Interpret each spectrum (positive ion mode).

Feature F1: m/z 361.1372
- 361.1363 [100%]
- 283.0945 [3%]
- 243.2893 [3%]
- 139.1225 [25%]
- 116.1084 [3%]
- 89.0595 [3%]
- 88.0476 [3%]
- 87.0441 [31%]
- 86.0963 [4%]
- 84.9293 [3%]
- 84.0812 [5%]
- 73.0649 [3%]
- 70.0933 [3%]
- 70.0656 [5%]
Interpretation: Best ion formula, uncertain: C16H22N2NaO6+. Estimated probability 0.53. RT = 2.1 min.
Annotated peaks: 361.1363: C16H22N2NaO6+ precursor; 283.0945: C15H16NaO4+ (loss of CH6N2O2); 139.1225: C8H15N2+; 89.0595: C4H9O2+; 87.0441: C4H7O2+; 86.0963: C5H12N+; 84.0812: C5H10N+; 73.0649: C4H9O+; 70.0656: C4H8N+
Possible structures for C16H22N2O6 [M+Na]+ (probability): CC(=O)Nc1ccc(O)c(N(CCOC(C)=O)CCOC(C)=O)c1 (in silico): 20%; something else: 80%

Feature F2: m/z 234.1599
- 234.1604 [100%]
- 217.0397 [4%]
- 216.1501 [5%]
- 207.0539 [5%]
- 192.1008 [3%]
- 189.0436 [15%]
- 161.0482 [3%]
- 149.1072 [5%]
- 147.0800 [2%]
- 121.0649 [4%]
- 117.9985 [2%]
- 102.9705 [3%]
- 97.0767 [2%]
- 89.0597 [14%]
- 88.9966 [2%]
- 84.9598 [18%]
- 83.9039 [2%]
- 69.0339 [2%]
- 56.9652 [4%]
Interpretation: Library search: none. Formula: undetermined. Mass differences fit H2O to 216.1501. By mass alone: 149.1072 C9H13N2+, 121.0649 C8H9O+, 97.0767 C5H9N2+, 69.0339 C4H5O+. RT = 2.0 min

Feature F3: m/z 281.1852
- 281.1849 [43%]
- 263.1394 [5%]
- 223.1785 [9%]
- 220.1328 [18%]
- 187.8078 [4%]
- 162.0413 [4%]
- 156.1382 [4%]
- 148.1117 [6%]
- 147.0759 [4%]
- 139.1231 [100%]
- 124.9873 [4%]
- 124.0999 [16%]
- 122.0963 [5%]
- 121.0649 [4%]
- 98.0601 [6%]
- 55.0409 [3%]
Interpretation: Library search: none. Formula candidates: C15H25N2O3+ (score 0.71, explains 70%). Top candidate: [M+H]+ of C15H24N2O3. Assuming C15H25N2O3+: fragment formulas: 220.1328 C13H18NO2+, 156.1382 C9H18NO+, 148.1117 C10H14N+, 139.1231 C8H15N2+, 122.0963 C8H12N+, 121.0649 C8H9O+, 98.0601 C5H8NO+. RT = 1.9 min

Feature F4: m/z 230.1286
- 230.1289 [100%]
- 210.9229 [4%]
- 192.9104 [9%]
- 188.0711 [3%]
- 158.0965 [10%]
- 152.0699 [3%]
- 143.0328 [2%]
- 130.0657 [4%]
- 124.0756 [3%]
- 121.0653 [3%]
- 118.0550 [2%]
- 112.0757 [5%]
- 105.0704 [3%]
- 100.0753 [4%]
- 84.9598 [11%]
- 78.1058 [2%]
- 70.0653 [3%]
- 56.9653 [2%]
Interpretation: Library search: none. Formula: undetermined. By mass alone: 158.0965 C11H12N+, 130.0657 C9H8N+, 124.0756 C7H10NO+, 121.0653 C8H9O+, 112.0757 C6H10NO+, 105.0704 C8H9+, 70.0653 C4H8N+. RT = 1.9 min

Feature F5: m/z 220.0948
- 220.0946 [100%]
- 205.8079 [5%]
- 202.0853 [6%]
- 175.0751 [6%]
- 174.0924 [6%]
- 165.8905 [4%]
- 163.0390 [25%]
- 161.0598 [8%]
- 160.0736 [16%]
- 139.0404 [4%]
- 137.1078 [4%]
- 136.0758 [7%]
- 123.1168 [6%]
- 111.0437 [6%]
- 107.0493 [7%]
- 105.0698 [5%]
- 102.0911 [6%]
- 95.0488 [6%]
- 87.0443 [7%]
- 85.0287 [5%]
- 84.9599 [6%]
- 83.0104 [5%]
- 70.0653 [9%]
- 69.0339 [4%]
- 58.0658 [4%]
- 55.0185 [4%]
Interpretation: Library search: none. Formula: undetermined. Mass differences fit H2O to 202.0853, C2H4O2 to 160.0736. By mass alone: 136.0758 C8H10NO+, 123.1168 C9H15+, 107.0493 C7H7O+, 105.0698 C8H9+, 87.0443 C4H7O2+, 85.0287 C4H5O2+, 70.0653 C4H8N+, 69.0339 C4H5O+, 58.0658 C3H8N+, 55.0185 C3H3O+. RT = 2.1 min

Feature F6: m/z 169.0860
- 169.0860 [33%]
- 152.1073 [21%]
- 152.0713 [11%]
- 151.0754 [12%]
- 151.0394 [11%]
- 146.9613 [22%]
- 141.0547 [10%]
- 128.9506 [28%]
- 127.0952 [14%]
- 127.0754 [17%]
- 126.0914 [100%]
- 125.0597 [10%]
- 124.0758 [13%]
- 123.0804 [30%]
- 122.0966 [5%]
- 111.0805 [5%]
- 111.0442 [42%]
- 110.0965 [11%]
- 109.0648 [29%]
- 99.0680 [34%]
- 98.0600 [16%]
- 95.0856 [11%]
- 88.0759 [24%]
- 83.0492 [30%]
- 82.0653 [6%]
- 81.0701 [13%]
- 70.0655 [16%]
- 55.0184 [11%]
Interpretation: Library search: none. Formula: undetermined. Mass differences fit H2O to 151.0754, C2H2O to 127.0754, CH2O2 to 123.0804, C2H4O2 to 109.0648. By mass alone: 141.0547 C7H9O3+, 127.0754 C7H11O2+, 125.0597 C7H9O2+, 124.0758 C7H10NO+, 123.0804 C8H11O+, 111.0805 C7H11O+, 111.0442 C6H7O2+, 109.0648 C7H9O+, 98.0600 C5H8NO+, 95.0856 C7H11+, 88.0759 C4H10NO+, 83.0492 C5H7O+, 81.0701 C6H9+, 55.0184 C3H3O+. RT = 2.1 min

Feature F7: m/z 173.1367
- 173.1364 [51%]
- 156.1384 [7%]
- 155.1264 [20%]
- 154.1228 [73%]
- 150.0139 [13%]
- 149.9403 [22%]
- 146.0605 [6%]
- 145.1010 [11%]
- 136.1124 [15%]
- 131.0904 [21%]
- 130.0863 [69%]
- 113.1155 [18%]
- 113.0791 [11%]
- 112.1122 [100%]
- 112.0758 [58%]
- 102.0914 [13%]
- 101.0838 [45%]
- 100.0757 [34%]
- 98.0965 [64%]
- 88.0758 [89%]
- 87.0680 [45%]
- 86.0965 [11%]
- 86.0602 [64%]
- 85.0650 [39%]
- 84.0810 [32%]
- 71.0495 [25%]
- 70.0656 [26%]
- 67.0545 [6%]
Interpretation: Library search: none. Formula: undetermined. RT = 2.0 min

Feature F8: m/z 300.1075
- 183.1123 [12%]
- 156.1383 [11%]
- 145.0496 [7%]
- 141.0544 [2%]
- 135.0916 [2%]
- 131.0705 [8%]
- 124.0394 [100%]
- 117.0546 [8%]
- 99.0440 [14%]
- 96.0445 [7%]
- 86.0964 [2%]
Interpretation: Likely formula C13H17NO7 ([M+H]+, ion C13H18NO7+). Estimated probability 0.72. RT = 2.0 min.
Annotated peaks: 145.0496: C6H9O4+ (loss of C7H9NO3); 131.0705: C6H11O3+ (loss of C7H7NO4); 124.0394: C6H6NO2+ (loss of C7H12O5); 117.0546: C5H9O3+ (loss of C8H9NO4); 99.0440: C5H7O2+; 96.0445: C5H6NO+

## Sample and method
Organism or sample type: Homo sapiens
Instrument: Q Exactive
Study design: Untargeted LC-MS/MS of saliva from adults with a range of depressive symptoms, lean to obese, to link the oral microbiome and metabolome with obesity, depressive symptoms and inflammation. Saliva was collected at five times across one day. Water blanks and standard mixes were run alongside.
Extract: 80% methanol
Time: 19:00 h
Material: saliva
Title: SEED - Saliva Dataset
Tags: saliva, human, SEED
